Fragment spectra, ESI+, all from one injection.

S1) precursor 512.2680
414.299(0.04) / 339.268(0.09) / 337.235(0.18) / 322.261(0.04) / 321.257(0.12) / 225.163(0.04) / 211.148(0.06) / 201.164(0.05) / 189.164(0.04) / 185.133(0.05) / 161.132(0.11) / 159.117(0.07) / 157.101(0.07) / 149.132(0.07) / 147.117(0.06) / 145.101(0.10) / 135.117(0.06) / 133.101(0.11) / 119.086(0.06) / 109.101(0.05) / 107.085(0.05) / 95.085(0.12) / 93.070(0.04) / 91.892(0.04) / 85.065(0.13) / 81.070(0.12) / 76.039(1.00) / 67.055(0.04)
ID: Ion C26H42NO7S+, likely [M+H]+ of C26H41NO7S; structure open. Likely class: Steroids and steroid derivatives. RT = 4.1 min.
Peak assignments: 339.268 = C24H35O+; 211.148 = C16H19+; 201.164 = C15H21+; 189.164 = C14H21+; 185.133 = C14H17+; 161.132 = C12H17+; 159.117 = C12H15+; 157.101 = C12H13+; 149.132 = C11H17+; 147.117 = C11H15+; 145.101 = C11H13+; 135.117 = C10H15+; 133.101 = C10H13+; 119.086 = C9H11+; 109.101 = C8H13+; 107.085 = C8H11+; 95.085 = C7H11+; 85.065 = C5H9O+; 81.070 = C6H9+; 76.039 = C2H6NO2+; 67.055 = C5H7+
Structure candidates, most likely first: CC(CCC(=O)NCC(=O)O)C1CCC2C3CC=C4CC(OS(=O)(=O)O)CCC4(C)C3CCC12C as [M+H]+ 27%; CC(CCC(=O)NCC(=O)O)C1CCC2C3C(O)CC4CC(OS(=O)(=O)O)CCC4(C)C3CCC12C as [M+H-H2O]+ 5%; not listed 68%

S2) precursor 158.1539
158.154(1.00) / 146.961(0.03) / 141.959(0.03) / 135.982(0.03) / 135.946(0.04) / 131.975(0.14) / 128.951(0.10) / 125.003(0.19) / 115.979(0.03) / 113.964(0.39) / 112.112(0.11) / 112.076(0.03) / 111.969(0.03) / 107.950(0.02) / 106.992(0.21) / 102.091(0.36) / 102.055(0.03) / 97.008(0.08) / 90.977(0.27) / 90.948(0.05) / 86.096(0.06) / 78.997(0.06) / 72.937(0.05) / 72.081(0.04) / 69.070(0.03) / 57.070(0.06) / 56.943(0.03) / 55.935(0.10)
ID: The ion is C9H20NO+. RT = 4.3 min

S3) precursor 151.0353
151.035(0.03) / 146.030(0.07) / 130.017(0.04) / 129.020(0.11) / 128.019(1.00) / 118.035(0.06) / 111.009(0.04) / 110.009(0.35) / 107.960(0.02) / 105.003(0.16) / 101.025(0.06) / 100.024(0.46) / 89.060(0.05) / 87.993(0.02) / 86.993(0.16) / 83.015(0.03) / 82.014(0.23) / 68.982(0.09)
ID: Reads as magnesium adduct ion (MgC5H7N2O2+). RT = 4.1 min

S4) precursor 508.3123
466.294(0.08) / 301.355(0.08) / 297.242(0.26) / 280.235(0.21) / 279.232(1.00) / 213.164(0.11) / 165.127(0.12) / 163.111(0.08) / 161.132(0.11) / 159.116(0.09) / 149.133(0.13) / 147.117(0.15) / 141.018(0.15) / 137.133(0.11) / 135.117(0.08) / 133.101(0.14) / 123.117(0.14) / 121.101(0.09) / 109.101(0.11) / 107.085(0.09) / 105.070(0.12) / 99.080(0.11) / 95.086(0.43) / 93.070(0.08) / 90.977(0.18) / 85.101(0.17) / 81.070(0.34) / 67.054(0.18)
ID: Ion C24H46NO10+, likely [M+NH4]+ of C24H42O10; structure open. A better scan would help confirm this. RT = 4.1 min.
Peak assignments: 297.242 = C18H33O3+; 279.232 = C18H31O2+; 213.164 = C16H21+; 165.127 = C11H17O+; 163.111 = C11H15O+; 161.132 = C12H17+; 159.116 = C12H15+; 149.133 = C11H17+; 147.117 = C11H15+; 141.018 = C6H5O4+; 137.133 = C10H17+; 135.117 = C10H15+; 133.101 = C10H13+; 123.117 = C9H15+; 121.101 = C9H13+; 109.101 = C8H13+; 107.085 = C8H11+; 105.070 = C8H9+; 99.080 = C6H11O+; 95.086 = C7H11+; 93.070 = C7H9+; 85.101 = C6H13+; 81.070 = C6H9+; 67.054 = C5H7+
Structure candidates for C24H42O10 [M+NH4]+, most likely first: 12-Hydroxy-13-O-glucuronoside-octadec-9Z-enoate, CCCCCC(O)C(CC=CCCCCCCCC(=O)O)OC1OC(C(=O)O)C(O)C(O)C1O 8%; 12-O-Glucuronoside-13-hydroxyoctadec-9Z-enoate, CCCCCC(OC1OC(C(=O)O)C(O)C(O)C1O)C(O)CC=CCCCCCCCC(=O)O 8%; 9-Hydroxy-10-O-glucuronoside-12Z-octadecenoate, CCCCCC=CCC(OC1OC(C(=O)O)C(O)C(O)C1O)C(O)CCCCCCCC(=O)O 4%; 10-Hydroxy-octadec-12Z-enoate-9-glucuronide, CCCCCC=CCC(O)C(CCCCCCCC(=O)O)OC1OC(C(=O)O)C(O)C(O)C1O 3%; not listed 77%

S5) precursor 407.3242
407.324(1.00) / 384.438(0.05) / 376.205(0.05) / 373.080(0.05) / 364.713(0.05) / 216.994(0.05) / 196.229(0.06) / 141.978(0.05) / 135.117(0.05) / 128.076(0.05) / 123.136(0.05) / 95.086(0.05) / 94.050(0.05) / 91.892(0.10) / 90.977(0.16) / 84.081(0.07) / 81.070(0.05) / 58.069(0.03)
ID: The ion is C22H44N2NaO3+. This ion alone may not settle the call. RT = 4.2 min

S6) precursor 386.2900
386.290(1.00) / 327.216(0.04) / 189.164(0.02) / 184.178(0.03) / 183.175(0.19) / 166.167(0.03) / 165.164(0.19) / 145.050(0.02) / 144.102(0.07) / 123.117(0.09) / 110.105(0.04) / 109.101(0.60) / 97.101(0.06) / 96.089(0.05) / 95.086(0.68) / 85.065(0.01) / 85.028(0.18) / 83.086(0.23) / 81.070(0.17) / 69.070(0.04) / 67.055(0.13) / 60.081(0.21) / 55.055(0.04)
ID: Ion C21H40NO5+, likely [M+H]+ of C21H39NO5; structure open. RT = 4.3 min.
Peak assignments: 386.290 = C21H40NO5+ precursor; 327.216 = C18H31O5+ (loss of C3H9N); 183.175 = C12H23O+; 165.164 = C12H21+; 144.102 = C7H14NO2+; 123.117 = C9H15+; 109.101 = C8H13+; 97.101 = C7H13+; 95.086 = C7H11+; 85.028 = C4H5O2+; 83.086 = C6H11+; 81.070 = C6H9+; 69.070 = C5H9+; 67.055 = C5H7+; 60.081 = C3H10N+; 55.055 = C4H7+

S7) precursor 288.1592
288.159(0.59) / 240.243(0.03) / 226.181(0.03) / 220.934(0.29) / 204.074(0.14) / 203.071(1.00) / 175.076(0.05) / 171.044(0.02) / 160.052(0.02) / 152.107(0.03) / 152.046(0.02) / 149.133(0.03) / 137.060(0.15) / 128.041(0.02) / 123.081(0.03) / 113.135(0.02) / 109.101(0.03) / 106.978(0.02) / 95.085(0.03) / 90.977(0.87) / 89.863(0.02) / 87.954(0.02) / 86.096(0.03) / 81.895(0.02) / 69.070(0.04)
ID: The ion is C17H22NO3+. RT = 4.0 min

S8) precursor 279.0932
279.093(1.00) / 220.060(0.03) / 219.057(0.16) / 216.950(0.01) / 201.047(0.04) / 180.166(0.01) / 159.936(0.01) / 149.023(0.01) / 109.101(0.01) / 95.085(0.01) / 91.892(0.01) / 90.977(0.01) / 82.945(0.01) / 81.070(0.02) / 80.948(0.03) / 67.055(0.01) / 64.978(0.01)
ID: Best ion formula, uncertain: C18H16OP+. RT = 4.2 min

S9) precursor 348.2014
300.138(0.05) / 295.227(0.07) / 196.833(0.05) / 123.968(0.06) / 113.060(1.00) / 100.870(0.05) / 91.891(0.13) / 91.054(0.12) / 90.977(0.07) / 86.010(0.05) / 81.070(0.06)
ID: Tentatively Tetraethylene glycol dimethacrylate, C=C(C)C(=O)OCCOCCOCCOCCOC(=O)C(=C)C (C16H26O7, [M+NH4]+). RT = 4.3 min.
Peak assignments: 113.060 = C6H9O2+; 91.054 = C7H7+; 81.070 = C6H9+
Structure candidates for C16H26O7 [M+NH4]+, most likely first: Tetraethylene glycol dimethacrylate, C=C(C)C(=O)OCCOCCOCCOCCOC(=O)C(=C)C 63%; not listed 37%

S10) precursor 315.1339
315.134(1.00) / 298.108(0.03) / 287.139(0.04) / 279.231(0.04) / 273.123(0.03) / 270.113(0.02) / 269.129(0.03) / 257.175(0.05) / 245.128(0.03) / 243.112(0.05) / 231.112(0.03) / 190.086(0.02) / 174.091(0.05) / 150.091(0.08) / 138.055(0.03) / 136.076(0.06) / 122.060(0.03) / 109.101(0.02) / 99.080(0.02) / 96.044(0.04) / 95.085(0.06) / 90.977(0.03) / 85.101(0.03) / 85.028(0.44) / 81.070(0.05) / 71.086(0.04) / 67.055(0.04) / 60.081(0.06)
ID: Ion C17H19N2O4+, likely [M+H]+ of C17H18N2O4; structure open. A better scan would help confirm this. RT = 4.1 min.
Peak assignments: 315.134 = C17H19N2O4+ precursor; 298.108 = C17H16NO4+ (loss of NH3); 287.139 = C16H19N2O3+ (loss of CO); 273.123 = C15H17N2O3+ (loss of C2H2O); 270.113 = C16H16NO3+ (loss of CH3NO); 269.129 = C16H17N2O2+ (loss of CH2O2); 245.128 = C14H17N2O2+ (loss of C3H2O2); 243.112 = C14H15N2O2+ (loss of C3H4O2); 231.112 = C13H15N2O2+ (loss of C4H4O2); 190.086 = C11H12NO2+; 174.091 = C11H12NO+; 150.091 = C9H12NO+; 138.055 = C7H8NO2+; 136.076 = C8H10NO+; 122.060 = C7H8NO+; 109.101 = C8H13+; 99.080 = C6H11O+; 96.044 = C5H6NO+; 95.085 = C7H11+; 85.101 = C6H13+; 85.028 = C4H5O2+; 81.070 = C6H9+; 71.086 = C5H11+; 67.055 = C5H7+; 60.081 = C3H10N+
Structure candidates for C17H18N2O4 [M+H]+, most likely first: CC(=O)c1ccc(NC(=O)c2noc3c2CC(O)CCC3)cc1 (in silico) 4%; CC(=O)c1ccc(NC(=O)c2noc3c2CCCCC3)cc1O (in silico) 3%; CC(=O)c1ccc(NC(=O)c2noc3c2CCCC(O)C3)cc1 (in silico) 3%; not listed 90%

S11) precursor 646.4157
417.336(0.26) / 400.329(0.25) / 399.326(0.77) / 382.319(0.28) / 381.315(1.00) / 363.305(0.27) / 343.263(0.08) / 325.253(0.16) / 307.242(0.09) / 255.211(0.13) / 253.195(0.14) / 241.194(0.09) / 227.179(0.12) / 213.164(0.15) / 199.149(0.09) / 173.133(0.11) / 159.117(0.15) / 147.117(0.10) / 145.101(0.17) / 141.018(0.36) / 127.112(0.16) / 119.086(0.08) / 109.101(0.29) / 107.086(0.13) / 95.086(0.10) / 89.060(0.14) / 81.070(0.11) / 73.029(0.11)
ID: Ion C33H60NO11+, likely [M+NH4]+ of C33H56O11; structure open. Likely class: Steroids and steroid derivatives. RT = 4.0 min.
Peak assignments: 417.336 = C27H45O3+; 343.263 = C23H35O2+; 325.253 = C23H33O+; 307.242 = C23H31+; 255.211 = C19H27+; 253.195 = C19H25+; 241.194 = C18H25+; 227.179 = C17H23+; 213.164 = C16H21+; 199.149 = C15H19+; 173.133 = C13H17+; 159.117 = C12H15+; 147.117 = C11H15+; 145.101 = C11H13+; 141.018 = C6H5O4+; 127.112 = C8H15O+; 119.086 = C9H11+; 109.101 = C8H13+; 107.086 = C8H11+; 95.086 = C7H11+; 89.060 = C4H9O2+; 81.070 = C6H9+; 73.029 = C3H5O2+

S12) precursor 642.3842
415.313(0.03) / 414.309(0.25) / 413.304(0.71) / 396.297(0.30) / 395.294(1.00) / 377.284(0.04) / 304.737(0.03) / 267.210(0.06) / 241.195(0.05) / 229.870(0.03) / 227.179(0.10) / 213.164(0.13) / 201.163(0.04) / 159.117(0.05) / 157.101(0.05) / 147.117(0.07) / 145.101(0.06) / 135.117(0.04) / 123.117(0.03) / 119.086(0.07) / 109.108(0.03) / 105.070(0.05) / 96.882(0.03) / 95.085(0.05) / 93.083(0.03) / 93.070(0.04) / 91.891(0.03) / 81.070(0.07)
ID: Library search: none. No formula scored well. Low-mass fragments fit 159.117 C12H15+, 157.101 C12H13+, 147.117 C11H15+, 145.101 C11H13+, 119.086 C9H11+, 81.070 C6H9+. RT = 4.4 min

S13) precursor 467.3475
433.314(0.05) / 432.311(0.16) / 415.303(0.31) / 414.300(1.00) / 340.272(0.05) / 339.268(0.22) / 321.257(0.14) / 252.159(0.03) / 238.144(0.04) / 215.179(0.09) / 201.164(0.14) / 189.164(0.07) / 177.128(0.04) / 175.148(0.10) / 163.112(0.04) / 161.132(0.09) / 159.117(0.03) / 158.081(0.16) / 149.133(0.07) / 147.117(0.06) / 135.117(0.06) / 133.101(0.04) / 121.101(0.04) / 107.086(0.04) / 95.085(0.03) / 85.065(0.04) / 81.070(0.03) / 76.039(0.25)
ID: [M+NH4]+ of C26H43NO5; probably Glycoursodeoxycholic acid, CC(CCC(=O)NCC(=O)O)C1CCC2C3C(O)CC4CC(O)CCC4(C)C3CCC12C or a near isomer. Likely class: Steroids and steroid derivatives. RT = 4.4 min.
Peak assignments: 432.311 = C26H42NO4+ (loss of H2O + NH3); 414.300 = C26H40NO3+ (loss of 2 H2O + NH3); 339.268 = C24H35O+; 321.257 = C24H33+; 238.144 = C13H20NO3+; 215.179 = C16H23+; 201.164 = C15H21+; 189.164 = C14H21+; 175.148 = C13H19+; 161.132 = C12H17+; 158.081 = C7H12NO3+; 149.133 = C11H17+; 147.117 = C11H15+; 135.117 = C10H15+; 107.086 = C8H11+; 76.039 = C2H6NO2+

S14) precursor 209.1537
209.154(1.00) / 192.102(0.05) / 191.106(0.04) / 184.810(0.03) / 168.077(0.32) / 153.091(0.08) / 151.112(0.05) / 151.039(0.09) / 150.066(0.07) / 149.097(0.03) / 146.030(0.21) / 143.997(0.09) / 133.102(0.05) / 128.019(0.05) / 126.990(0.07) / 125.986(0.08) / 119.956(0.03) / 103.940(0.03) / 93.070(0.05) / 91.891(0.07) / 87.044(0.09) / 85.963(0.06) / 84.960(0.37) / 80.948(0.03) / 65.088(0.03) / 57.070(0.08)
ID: Best ion formula, uncertain: C13H21O2+. This ion alone may not settle the call. RT = 4.3 min

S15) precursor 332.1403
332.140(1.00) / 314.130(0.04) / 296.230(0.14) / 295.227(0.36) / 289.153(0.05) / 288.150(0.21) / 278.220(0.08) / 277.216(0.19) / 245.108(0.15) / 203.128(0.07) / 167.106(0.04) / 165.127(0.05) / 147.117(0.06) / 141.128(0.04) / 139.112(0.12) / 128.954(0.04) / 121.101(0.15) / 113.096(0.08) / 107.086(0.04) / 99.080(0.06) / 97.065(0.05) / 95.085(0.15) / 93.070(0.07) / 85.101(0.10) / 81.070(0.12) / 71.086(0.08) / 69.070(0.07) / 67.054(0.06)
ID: Ion C17H19FN3O3+, likely [M+H]+ of C17H18FN3O3; structure open. Likely class: Quinolines and derivatives. A better scan would help confirm this. RT = 4.1 min.
Peak assignments: 332.140 = C17H19FN3O3+ precursor; 314.130 = C17H17FN3O2+ (loss of H2O); 288.150 = C16H19FN3O+ (loss of CO2); 245.108 = C14H14FN2O+ (loss of C3H5NO2); 167.106 = C10H15O2+; 165.127 = C11H17O+; 147.117 = C11H15+; 139.112 = C9H15O+; 121.101 = C9H13+; 113.096 = C7H13O+; 107.086 = C8H11+; 99.080 = C6H11O+; 97.065 = C6H9O+; 95.085 = C7H11+; 93.070 = C7H9+; 85.101 = C6H13+; 81.070 = C6H9+; 71.086 = C5H11+; 69.070 = C5H9+; 67.054 = C5H7+

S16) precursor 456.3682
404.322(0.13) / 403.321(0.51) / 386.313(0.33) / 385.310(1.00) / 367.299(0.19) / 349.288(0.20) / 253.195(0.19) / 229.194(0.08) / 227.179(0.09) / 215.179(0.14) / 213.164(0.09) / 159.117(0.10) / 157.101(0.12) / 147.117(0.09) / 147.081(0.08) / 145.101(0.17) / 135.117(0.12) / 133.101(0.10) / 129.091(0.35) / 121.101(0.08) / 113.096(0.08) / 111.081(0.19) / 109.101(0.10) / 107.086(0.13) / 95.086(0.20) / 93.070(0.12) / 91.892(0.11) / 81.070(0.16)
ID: Tentatively CC(O)C(O)CCC(C)C1CCC2C3C(O)CC4CC(O)CCC4(C)C3CC(O)C12C or a related isomer (C26H46O5, [M+NH4]+). Likely class: Steroids and steroid derivatives. RT = 4.2 min.
Peak assignments: 403.321 = C26H43O3+ (loss of 2 H2O + NH3); 385.310 = C26H41O2+ (loss of H9NO3); 367.299 = C26H39O+ (loss of H11NO4); 229.194 = C17H25+; 227.179 = C17H23+; 215.179 = C16H23+; 213.164 = C16H21+; 159.117 = C12H15+; 157.101 = C12H13+; 147.117 = C11H15+; 147.081 = C10H11O+; 145.101 = C11H13+; 135.117 = C10H15+; 133.101 = C10H13+; 129.091 = C7H13O2+; 121.101 = C9H13+; 113.096 = C7H13O+; 111.081 = C7H11O+; 109.101 = C8H13+; 107.086 = C8H11+; 95.086 = C7H11+; 93.070 = C7H9+; 81.070 = C6H9+
Structure candidates for C26H46O5 [M+NH4]+, most likely first: CC(O)C(O)CCC(C)C1CCC2C3C(O)CC4CC(O)CCC4(C)C3CC(O)C12C 22%; CC(CCC(O)CCO)C1CCC2C3C(O)CC4CC(O)CCC4(C)C3CC(O)C12C 13%; not listed 65%

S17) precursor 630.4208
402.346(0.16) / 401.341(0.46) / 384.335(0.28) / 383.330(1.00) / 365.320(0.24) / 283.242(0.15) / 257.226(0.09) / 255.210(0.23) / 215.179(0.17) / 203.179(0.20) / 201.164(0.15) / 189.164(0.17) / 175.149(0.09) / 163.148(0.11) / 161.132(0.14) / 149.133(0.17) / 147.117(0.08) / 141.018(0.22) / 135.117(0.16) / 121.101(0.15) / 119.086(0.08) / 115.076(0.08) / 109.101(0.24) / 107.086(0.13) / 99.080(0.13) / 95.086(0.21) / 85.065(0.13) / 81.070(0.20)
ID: Ion C33H60NO10+, likely [M+NH4]+ of C33H56O10; structure open. Likely class: Steroids and steroid derivatives. RT = 4.2 min.
Peak assignments: 401.341 = C27H45O2+; 283.242 = C21H31+; 257.226 = C19H29+; 255.210 = C19H27+; 215.179 = C16H23+; 203.179 = C15H23+; 201.164 = C15H21+; 189.164 = C14H21+; 175.149 = C13H19+; 163.148 = C12H19+; 161.132 = C12H17+; 149.133 = C11H17+; 147.117 = C11H15+; 141.018 = C6H5O4+; 135.117 = C10H15+; 121.101 = C9H13+; 119.086 = C9H11+; 115.076 = C6H11O2+; 109.101 = C8H13+; 107.086 = C8H11+; 99.080 = C6H11O+; 95.086 = C7H11+; 85.065 = C5H9O+; 81.070 = C6H9+

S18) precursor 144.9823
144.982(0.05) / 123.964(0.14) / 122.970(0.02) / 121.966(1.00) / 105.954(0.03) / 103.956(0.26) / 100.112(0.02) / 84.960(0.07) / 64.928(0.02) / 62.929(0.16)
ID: Reads as inorganic or metal-containing ion. RT = 4.1 min

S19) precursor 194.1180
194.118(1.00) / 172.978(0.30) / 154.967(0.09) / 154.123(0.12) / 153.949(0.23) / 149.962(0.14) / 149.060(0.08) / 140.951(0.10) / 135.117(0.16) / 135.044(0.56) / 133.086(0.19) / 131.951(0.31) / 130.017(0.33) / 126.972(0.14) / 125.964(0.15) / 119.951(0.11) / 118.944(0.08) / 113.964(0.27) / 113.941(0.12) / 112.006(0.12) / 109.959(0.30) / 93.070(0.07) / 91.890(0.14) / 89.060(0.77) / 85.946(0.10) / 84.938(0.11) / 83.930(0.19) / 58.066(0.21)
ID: Best ion formula, uncertain: C11H16NO2+. A better scan would help confirm this. Some main peaks are unassigned, so the spectrum may be mixed. RT = 4.2 min

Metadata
Organism: Homo sapiens
Acquired on: Q Exactive
Study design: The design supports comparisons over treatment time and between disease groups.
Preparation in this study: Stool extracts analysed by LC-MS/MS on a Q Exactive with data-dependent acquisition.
Sample: clinical group: Crohn's disease; material: feces; time: week 0
Study: Untargeted Metabolomics Samples UCSD
Repository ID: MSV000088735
